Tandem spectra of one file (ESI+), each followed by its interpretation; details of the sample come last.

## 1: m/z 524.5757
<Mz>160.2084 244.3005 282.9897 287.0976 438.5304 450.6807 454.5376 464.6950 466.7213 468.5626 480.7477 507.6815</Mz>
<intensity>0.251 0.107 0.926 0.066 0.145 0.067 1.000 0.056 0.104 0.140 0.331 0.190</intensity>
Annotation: Likely inorganic or metal-containing ion. Estimated probability 0.65. Retention time: 4363 s.

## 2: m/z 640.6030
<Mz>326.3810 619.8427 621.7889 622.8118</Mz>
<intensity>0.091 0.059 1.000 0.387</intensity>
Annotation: Likely inorganic or metal-containing ion. Estimated probability 0.65. Retention time: 4399 s.

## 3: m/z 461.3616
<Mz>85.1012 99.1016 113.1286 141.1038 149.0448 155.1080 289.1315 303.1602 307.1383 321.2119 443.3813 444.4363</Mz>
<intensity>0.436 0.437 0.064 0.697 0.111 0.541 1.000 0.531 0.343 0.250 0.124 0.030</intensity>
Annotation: Best ion formula, uncertain: C29H49O4+. A better scan would help confirm this. Much of the strong signal is not assigned to this ion. Retention time: 4457 s.

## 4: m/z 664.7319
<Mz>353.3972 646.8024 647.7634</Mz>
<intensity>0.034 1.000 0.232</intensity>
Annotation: Likely inorganic or metal-containing ion. Estimated probability 0.80. Retention time: 4449 s.

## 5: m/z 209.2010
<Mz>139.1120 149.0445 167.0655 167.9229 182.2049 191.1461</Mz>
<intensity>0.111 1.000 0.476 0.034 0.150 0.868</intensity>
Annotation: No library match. No confident formula. Retention time: 4128 s.

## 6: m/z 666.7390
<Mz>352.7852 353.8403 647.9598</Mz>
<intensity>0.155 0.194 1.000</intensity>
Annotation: Likely inorganic or metal-containing ion. Estimated probability 0.65. Retention time: 4455 s.

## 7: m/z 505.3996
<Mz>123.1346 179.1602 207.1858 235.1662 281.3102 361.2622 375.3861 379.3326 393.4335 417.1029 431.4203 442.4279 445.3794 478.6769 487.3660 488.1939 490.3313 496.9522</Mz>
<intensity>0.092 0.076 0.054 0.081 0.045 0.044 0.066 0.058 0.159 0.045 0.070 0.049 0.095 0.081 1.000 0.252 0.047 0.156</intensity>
<annotation>"" "" "C13H23N2+" "C10H23N2O4+" "" "" "" "C23H43N2O2+" "" "" "" "" "C28H49N2O2+ loss of C2H4O2" "" "C30H49NO4+•" "" "" ""</annotation>
Annotation: Best ion formula, uncertain: C30H53N2O4+. Estimated probability 0.57. Retention time: 4504 s.

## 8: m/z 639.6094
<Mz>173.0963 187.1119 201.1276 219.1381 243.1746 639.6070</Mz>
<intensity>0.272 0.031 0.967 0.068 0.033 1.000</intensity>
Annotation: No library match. Tentative formulas, best first: C44H79O2+, score 0.56. If right, neutral C44H78O2, [M+H]+. Assuming C44H79O2+: assigned ions: 219.1381 C14H19O2+, 201.1276 C14H17O+, 173.0963 C12H13O+. Retention time: 4137 s.

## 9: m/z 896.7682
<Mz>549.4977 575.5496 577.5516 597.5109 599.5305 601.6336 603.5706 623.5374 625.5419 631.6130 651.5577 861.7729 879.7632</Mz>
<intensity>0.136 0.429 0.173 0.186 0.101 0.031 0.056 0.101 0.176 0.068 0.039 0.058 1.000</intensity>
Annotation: Ion formula C57H102NO6+; adduct and structure open. Retention time: 4235 s.

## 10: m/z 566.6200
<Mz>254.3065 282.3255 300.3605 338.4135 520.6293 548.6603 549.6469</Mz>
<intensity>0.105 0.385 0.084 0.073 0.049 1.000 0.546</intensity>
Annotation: Likely inorganic or metal-containing ion. Estimated probability 0.80. Retention time: 4232 s.

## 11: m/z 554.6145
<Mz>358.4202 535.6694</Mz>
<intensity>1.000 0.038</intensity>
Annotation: Best ion formula, uncertain: C37H78NO+. What was isolated is the M+2 isotope of that ion. Retention time: 4440 s.

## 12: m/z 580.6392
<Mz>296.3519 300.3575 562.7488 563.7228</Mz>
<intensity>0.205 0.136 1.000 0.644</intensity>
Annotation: Likely inorganic or metal-containing ion. Estimated probability 0.80. Retention time: 4689 s.

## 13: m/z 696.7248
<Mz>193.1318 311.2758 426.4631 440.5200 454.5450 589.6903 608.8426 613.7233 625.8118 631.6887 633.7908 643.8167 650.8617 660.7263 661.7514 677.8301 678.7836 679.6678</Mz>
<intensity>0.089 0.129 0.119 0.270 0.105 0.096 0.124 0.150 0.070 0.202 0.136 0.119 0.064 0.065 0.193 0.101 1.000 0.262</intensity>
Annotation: Likely inorganic or metal-containing ion. Estimated probability 0.65. Retention time: 4132 s.

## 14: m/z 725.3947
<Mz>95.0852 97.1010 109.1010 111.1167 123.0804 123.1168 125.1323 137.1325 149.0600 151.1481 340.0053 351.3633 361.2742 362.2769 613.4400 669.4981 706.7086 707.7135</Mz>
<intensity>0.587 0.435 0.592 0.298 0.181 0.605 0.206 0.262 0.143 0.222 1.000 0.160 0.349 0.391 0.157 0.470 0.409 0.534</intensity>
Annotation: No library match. No confident formula. Fragments with one fitting formula: 151.1481 C11H19+, 137.1325 C10H17+, 125.1323 C9H17+, 123.1168 C9H15+, 123.0804 C8H11O+, 111.1167 C8H15+, 109.1010 C8H13+, 97.1010 C7H13+, 95.0852 C7H11+. Retention time: 4096 s.

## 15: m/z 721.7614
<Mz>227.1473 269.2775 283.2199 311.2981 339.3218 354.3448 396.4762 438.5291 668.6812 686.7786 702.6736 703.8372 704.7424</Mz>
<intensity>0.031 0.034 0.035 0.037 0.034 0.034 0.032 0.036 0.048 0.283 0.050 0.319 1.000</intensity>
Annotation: Best ion formula, uncertain: C48H98NO2+. What was isolated is the M+1 isotope of that ion. Estimated probability 0.52. Retention time: 4240 s.

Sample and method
Sample origin: Homo sapiens
Instrument: LTQ Orbitrap Velos
Preparation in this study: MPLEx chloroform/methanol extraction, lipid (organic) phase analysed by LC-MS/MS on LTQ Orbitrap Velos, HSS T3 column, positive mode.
This injection: method: lipidomics, positive mode, HSS T3 column, LTQ Orbitrap Velos; time: 24 h; extract: MPLEx chloroform phase (lipids); material: primary human microvascular endothelial cells; treatment: mock infection
Title: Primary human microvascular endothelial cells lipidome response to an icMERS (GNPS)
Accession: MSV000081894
